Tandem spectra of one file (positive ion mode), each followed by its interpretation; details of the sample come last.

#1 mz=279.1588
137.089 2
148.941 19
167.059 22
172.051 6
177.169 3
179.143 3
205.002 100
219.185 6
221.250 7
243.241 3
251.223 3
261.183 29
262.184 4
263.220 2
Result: The ion is C16H23O4+. This scan alone may not settle the call. Some main peaks are unassigned, so the spectrum may be mixed. Retention 2039 s.

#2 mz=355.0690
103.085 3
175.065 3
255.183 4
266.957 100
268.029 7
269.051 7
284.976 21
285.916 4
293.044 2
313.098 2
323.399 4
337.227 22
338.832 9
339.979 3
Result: Reads as siloxane background ion. This scan alone may not settle the call. (p = 0.93). Retention 2077 s.

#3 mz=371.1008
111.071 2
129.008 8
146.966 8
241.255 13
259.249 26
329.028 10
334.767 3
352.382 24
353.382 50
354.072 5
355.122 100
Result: Reads as siloxane background ion. This scan alone may not settle the call. (p = 0.93). Retention 2059 s.

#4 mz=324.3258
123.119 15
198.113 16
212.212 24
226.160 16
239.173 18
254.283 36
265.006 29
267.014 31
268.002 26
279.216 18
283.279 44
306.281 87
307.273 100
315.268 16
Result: Ion formula probably C21H42NO+. This scan alone may not settle the call. Retention 2068 s.

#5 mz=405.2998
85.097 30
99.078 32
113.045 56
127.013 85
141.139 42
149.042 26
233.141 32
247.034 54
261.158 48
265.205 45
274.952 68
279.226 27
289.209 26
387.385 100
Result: Ion formula probably C25H41O4+. This scan alone may not settle the call. Some main peaks are unassigned, so the spectrum may be mixed. Retention 2050 s.

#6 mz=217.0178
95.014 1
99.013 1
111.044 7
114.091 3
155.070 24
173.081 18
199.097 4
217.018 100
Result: Fragments with one fitting formula: 111.044 C6H7O2+. Retention 2082 s.

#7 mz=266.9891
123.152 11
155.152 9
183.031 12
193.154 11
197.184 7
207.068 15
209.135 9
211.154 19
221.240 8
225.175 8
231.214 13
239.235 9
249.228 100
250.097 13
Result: Reads as inorganic or metal-containing ion. This scan alone may not settle the call. (p = 0.78). Retention 2089 s.

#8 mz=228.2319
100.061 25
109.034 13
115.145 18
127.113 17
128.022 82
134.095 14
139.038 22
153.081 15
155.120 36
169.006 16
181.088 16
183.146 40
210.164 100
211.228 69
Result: Ion formula probably C14H30NO+. This scan alone may not settle the call. Retention 2042 s.

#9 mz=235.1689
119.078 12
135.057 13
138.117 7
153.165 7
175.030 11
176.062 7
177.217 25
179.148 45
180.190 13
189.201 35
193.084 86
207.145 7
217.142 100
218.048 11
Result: Ion formula probably C15H23O2+. This scan alone may not settle the call. Some main peaks are unassigned, so the spectrum may be mixed. Retention 2061 s.

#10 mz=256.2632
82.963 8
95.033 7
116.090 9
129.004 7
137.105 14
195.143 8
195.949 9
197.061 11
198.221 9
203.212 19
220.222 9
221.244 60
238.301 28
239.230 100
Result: Ion formula probably C16H34NO+. This scan alone may not settle the call. Retention 2060 s.

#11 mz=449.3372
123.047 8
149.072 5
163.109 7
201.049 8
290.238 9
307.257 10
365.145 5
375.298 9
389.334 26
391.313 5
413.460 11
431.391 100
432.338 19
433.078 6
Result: Ion formula probably C26H45N2O4+. This scan alone may not settle the call. Retention 2049 s.

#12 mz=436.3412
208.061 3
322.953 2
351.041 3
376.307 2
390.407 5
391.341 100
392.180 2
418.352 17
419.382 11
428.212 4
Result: Ion formula probably C26H46NO4+. This scan alone may not settle the call. Retention 2041 s.

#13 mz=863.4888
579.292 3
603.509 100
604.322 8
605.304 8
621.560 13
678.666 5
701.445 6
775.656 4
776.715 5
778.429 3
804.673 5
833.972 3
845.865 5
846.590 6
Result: Ion formula probably C48H72NaO12+. This scan alone may not settle the call. (p = 0.73). Retention 2054 s.
Annotated peaks: m/z 603.509 C40H68NaO2+

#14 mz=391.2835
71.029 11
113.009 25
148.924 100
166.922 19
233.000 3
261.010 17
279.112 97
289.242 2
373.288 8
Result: Ion formula probably C24H39O4+. This scan alone may not settle the call. Some main peaks are unassigned, so the spectrum may be mixed. Retention 2074 s.

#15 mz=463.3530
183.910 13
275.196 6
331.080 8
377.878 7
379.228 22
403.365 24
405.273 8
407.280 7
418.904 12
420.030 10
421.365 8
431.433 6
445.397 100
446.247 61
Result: Ion formula probably C27H47N2O4+. This scan alone may not settle the call. Retention 2081 s.

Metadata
Sample origin: Homo sapiens
MS platform: LTQ Orbitrap Velos
Study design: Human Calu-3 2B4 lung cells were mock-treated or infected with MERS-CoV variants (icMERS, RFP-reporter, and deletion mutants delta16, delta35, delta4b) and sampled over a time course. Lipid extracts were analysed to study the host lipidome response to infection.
Method: lipidomics, positive mode
Treatment: MERS-CoV delta35 mutant infection
Time: 0 hours
Material: Calu-3 2B4 cells
Dataset: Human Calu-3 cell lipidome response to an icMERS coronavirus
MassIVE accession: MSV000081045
